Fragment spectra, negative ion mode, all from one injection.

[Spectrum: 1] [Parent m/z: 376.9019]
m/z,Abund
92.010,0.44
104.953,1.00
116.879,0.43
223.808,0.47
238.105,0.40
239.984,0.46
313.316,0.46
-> Likely inorganic or metal-containing ion. The spectrum may be mixed. Retention time: 1.1 min. CE 35.

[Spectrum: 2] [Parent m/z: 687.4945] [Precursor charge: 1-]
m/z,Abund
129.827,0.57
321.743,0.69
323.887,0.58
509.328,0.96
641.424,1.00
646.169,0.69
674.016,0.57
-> Best ion formula, uncertain: C38H72O8P-. Another ion of the same compound would help confirm this. Some main peaks are unassigned, so the spectrum may be mixed. Retention time: 6.2 min. CE 35.

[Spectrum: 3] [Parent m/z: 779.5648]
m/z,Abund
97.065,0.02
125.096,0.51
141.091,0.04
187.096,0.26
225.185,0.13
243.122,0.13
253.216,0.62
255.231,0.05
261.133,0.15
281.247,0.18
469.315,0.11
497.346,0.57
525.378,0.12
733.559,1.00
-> Best ion formula, uncertain: C45H79O10-. Another ion of the same compound would help confirm this. Retention time: 6.7 min. CE 35.
Peaks: 125.096 C8H13O-; 187.096 C9H15O4-; 225.185 C14H25O2-; 243.122 C12H19O5-; 253.216 C16H29O2-; 255.231 C16H31O2-; 261.133 C12H21O6-; 281.247 C18H33O2-; 469.315 C26H45O7-; 497.346 C28H49O7-; 525.378 C30H53O7-; 733.559 C44H77O8-

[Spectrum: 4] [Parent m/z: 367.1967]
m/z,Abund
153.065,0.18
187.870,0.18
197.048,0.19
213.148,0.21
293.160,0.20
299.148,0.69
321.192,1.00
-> Losses from the precursor: CH2O2 to 321.192. Tentative formulas, best first: C17H27N4O5- 0.16. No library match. The spectrum may be mixed. Retention time: 1.8 min. CE 35.

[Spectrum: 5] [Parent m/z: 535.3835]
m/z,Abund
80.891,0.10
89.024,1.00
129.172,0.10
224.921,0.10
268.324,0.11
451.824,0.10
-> Tentative formulas, best first: C28H55O9- 0.10. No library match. Retention time: 1.6 min. CE 35.

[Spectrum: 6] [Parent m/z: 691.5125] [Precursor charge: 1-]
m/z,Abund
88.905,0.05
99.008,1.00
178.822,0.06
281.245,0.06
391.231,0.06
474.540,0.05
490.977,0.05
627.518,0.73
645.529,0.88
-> Tentative formulas, best first: C38H75O8S- 0.10. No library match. Retention time: 6.3 min. CE 35.

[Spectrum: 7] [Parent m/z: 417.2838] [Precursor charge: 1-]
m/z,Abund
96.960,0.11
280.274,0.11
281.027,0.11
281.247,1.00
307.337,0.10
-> Tentative formulas, best first: C22H41O7- 0.53. Top candidate: [M-H]- of C22H42O7. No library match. Retention time: 2.1 min. CE 35.

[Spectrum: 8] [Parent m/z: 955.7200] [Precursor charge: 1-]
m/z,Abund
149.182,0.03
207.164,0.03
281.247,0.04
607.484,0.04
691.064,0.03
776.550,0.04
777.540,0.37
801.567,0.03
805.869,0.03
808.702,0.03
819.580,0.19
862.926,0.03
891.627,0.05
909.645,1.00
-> Best ion formula, uncertain: C56H100NaO10-. Another ion of the same compound would help confirm this. Some main peaks are unassigned, so the spectrum may be mixed. Retention time: 9.8 min. CE 35.

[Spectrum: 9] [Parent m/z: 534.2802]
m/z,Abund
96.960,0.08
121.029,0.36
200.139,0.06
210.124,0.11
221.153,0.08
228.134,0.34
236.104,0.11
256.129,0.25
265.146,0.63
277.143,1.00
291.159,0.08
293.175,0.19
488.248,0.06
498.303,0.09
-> No formula scored well. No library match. Retention time: 1.7 min. CE 35.

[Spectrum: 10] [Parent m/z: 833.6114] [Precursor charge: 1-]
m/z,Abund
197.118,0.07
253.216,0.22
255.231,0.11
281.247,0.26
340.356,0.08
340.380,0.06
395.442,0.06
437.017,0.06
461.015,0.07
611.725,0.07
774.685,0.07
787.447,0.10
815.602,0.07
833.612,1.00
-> Losses from the precursor: H2O to 815.602. No formula scored well. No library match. Retention time: 5.9 min. CE 35.

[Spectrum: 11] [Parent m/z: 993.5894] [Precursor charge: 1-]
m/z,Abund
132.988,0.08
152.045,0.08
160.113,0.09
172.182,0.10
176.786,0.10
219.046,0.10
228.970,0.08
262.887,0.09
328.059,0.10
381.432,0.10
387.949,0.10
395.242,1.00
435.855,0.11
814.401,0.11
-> No formula scored well. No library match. Retention time: 2.8 min. CE 35.

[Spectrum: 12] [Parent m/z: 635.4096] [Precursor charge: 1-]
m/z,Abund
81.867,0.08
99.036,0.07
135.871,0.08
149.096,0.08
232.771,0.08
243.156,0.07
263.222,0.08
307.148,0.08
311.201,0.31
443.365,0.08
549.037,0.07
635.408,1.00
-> [M-H]- of C43H56O4; a weak lead is CC(C)(C)c1ccc(O)c(Cc2cc(C(C)(C)C)cc(Cc3cc(C(C)(C)C)cc(Cc4cc(C(C)(C)C)ccc4O)c3O)c2O)c1 or something close to it. Class: Benzene and substituted derivatives. This scan alone may not settle the call. Retention time: 3.1 min. CE 35.
Peaks: 149.096 C10H13O-; 263.222 C14H31O4-; 307.148 C24H19-; 311.201 C21H27O2-; 443.365 C33H47-; 635.408 C43H55O4- precursor
Structure candidates for C43H56O4 [M-H]-, most likely first: CC(C)(C)c1ccc(O)c(Cc2cc(C(C)(C)C)cc(Cc3cc(C(C)(C)C)cc(Cc4cc(C(C)(C)C)ccc4O)c3O)c2O)c1: 33%; CC(C)(C)c1cc(Cc2ccc(O)c(C(C)(C)C)c2)c(O)c(Cc2cc(C(C)(C)C)cc(Cc3ccc(O)c(C(C)(C)C)c3)c2O)c1: 6%; CC(C)(C)c1cc(Cc2cc(Cc3cc(Cc4ccc(O)c(C(C)(C)C)c4)cc(C(C)(C)C)c3O)c(O)c(C(C)(C)C)c2)ccc1O: 3%; none of these: 58%

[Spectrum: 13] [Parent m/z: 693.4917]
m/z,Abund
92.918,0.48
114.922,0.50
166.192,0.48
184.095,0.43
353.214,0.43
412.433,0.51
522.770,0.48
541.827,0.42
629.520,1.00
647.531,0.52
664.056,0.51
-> Best ion formula, uncertain: C38H68F3O7-. Another ion of the same compound would help confirm this. Some main peaks are unassigned, so the spectrum may be mixed. Retention time: 3.7 min. CE 35.

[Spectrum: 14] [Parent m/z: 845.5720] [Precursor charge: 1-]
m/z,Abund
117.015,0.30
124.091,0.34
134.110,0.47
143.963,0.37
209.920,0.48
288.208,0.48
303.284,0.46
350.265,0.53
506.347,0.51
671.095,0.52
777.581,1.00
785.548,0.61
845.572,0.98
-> Best ion formula, uncertain: C47H82NaO11-. Retention time: 4.6 min. CE 35.
Peaks: 785.548 C45H78NaO9-; 845.572 C47H82NaO11- precursor

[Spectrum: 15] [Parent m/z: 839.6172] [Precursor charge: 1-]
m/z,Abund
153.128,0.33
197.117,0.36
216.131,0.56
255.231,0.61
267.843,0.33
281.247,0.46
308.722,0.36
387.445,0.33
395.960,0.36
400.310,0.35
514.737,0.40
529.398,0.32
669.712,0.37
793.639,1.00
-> Best ion formula, uncertain: C45H89N2NaO8P-. Another ion of the same compound would help confirm this. Some main peaks are unassigned, so the spectrum may be mixed. Retention time: 8.8 min. CE 35.

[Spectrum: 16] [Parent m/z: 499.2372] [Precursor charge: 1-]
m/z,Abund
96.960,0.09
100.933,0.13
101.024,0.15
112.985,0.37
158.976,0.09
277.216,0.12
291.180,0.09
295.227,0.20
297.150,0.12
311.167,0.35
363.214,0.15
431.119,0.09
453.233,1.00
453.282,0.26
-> Losses from the precursor: CH2O2 to 453.233. No formula scored well. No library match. The spectrum may be mixed. Retention time: 1.8 min. CE 35.

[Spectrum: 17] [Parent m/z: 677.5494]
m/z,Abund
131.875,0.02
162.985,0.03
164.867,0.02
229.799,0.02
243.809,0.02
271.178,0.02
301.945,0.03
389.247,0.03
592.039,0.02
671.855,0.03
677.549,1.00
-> Likely inorganic or metal-containing ion. Retention time: 10.5 min. CE 35.

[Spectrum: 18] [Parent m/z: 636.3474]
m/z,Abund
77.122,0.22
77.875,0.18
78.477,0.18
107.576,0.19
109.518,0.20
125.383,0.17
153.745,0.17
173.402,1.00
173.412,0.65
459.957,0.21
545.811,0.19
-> Best ion formula, uncertain: C28H56NNaO11P-. Another ion of the same compound would help confirm this. Some main peaks are unassigned, so the spectrum may be mixed. Retention time: 3.0 min. CE 35.

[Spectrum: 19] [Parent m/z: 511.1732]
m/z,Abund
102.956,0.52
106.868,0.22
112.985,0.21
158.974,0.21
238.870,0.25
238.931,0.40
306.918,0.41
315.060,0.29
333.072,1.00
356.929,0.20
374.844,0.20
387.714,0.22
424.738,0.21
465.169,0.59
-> Losses from the precursor: CH2O2 to 465.169. Tentative formulas, best first: C27H31N2O4S2- 0.11. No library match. The spectrum may be mixed. Retention time: 1.3 min. CE 35.

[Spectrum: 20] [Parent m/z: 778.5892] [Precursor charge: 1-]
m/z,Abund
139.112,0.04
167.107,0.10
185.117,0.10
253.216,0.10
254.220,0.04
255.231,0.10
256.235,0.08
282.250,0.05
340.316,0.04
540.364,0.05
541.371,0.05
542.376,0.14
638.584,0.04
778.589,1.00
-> Best ion formula, uncertain: C46H81O9-. Retention time: 6.2 min. CE 35.

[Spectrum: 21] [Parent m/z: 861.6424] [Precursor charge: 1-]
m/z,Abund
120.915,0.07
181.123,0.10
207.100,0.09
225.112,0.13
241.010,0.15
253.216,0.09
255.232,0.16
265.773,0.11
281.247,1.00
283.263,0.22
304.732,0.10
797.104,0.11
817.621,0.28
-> Best ion formula, uncertain: C51H89O10-. Another ion of the same compound would help confirm this. Retention time: 6.9 min. CE 35.
Peaks: 181.123 C11H17O2-; 207.100 C12H15O3-; 225.112 C12H17O4-; 253.216 C16H29O2-; 255.232 C16H31O2-; 281.247 C18H33O2-; 283.263 C18H35O2-; 817.621 C49H85O9-

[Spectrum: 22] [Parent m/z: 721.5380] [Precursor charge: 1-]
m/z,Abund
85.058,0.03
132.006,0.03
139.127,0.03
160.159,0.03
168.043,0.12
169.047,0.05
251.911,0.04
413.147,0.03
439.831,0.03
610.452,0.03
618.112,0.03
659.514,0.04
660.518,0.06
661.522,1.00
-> Best ion formula, uncertain: C38H76N2O8P-. What was isolated is the M+2 isotope of that ion. Retention time: 5.4 min. CE 35.

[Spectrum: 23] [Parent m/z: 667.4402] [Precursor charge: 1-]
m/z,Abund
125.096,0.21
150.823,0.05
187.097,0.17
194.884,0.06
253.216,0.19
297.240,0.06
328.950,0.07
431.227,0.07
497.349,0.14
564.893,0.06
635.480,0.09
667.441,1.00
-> Best ion formula, uncertain: C37H63O10-. Retention time: 2.2 min. CE 35.
Peaks: 125.096 C8H13O-; 187.097 C9H15O4-; 253.216 C16H29O2-; 297.240 C18H33O3-; 431.227 C21H35O9-; 497.349 C28H49O7-; 667.441 C37H63O10- precursor

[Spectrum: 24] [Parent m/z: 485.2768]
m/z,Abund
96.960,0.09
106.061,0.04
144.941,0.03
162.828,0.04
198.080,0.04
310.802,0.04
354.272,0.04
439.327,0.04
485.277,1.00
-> Best ion formula, uncertain: C22H45O9S-. Another ion of the same compound would help confirm this. Retention time: 1.9 min. CE 35.

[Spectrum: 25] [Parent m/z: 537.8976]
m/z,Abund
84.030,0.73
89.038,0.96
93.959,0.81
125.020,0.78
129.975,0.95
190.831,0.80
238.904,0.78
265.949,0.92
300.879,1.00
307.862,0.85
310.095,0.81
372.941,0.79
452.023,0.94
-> Likely inorganic or metal-containing ion. Retention time: 0.8 min. CE 35.

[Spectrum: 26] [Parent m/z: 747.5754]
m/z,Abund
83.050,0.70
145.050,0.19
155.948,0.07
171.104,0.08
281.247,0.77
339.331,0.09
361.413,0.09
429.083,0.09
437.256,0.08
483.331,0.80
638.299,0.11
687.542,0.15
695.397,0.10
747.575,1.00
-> Best ion formula, uncertain: C45H79O8-. Retention time: 7.9 min. CE 35.
Peaks: 83.050 C5H7O-; 145.050 C6H9O4-; 281.247 C18H33O2-; 437.256 C24H37O7-; 483.331 C27H47O7-; 747.575 C45H79O8- precursor

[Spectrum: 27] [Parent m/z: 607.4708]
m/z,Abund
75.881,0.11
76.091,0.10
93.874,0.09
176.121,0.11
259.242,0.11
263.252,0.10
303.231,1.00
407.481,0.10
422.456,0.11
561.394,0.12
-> Composition C40H63O4-; not identified further. This scan alone may not settle the call. Retention time: 2.5 min. CE 35.
Peaks: 259.242 C19H31-; 303.231 C20H31O2-

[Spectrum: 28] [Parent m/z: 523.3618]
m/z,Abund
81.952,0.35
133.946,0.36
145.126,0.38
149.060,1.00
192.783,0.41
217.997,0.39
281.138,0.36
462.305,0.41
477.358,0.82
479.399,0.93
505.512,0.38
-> Best ion formula, uncertain: C30H51O7-. This scan alone may not settle the call. Some main peaks are unassigned, so the spectrum may be mixed. Retention time: 3.3 min. CE 35.

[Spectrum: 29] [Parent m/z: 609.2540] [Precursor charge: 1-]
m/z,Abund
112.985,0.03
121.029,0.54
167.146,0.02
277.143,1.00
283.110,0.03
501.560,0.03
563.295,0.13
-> Tentative formulas, best first: C30H41O13- 0.39. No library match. Retention time: 1.7 min. CE 35.

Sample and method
Organism or sample type: Homo sapiens
MS platform: Obitrap ID-X Tribrid
Sample metadata: clinical group: deceased body donor; material: tibial bone; method: HILIC, negative ESI, metabolomics; decomposition stage: Fresh; time: 2-10 days (fresh, pre-placement)
Data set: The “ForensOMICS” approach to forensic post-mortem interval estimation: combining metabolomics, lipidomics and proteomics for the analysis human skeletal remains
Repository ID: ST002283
